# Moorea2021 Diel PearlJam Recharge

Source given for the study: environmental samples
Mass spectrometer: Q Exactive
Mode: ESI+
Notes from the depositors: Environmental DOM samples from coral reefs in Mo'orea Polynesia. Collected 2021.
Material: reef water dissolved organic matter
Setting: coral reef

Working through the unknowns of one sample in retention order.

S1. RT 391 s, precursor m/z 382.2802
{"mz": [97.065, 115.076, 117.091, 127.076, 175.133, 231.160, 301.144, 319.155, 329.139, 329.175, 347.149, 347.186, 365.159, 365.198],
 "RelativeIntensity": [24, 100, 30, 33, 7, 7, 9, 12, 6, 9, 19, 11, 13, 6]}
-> Likely formula C18H36O7 ([M+NH4]+, ion C18H40NO7+). This scan alone may not settle the call.
Assigned peaks: 97.065 = C6H9O+ | 115.076 = C6H11O2+ | 117.091 = C6H13O2+ | 127.076 = C7H11O2+ | 175.133 = C9H19O3+

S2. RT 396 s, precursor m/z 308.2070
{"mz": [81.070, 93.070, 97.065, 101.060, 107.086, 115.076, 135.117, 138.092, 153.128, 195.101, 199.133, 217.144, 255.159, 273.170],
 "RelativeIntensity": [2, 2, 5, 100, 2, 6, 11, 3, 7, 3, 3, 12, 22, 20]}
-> Tentatively the lipid MG 11:1;O2 (C14H26O6, [M+NH4]+).
Assigned peaks: 97.065 = C6H9O+ | 101.060 = C5H9O2+ | 115.076 = C6H11O2+ | 135.117 = C10H15+ | 153.128 = C10H17O+ | 217.144 = C11H21O4+ | 255.159 = C14H23O4+ | 273.170 = C14H25O5+

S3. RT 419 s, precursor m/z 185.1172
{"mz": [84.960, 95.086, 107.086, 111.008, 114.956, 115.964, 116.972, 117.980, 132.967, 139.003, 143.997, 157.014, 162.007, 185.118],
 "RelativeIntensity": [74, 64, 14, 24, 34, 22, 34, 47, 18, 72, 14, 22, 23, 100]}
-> Ion formula probably C10H17O3+. This spectrum alone may not be enough to confirm it. Some main peaks are unassigned, so the spectrum may be mixed.
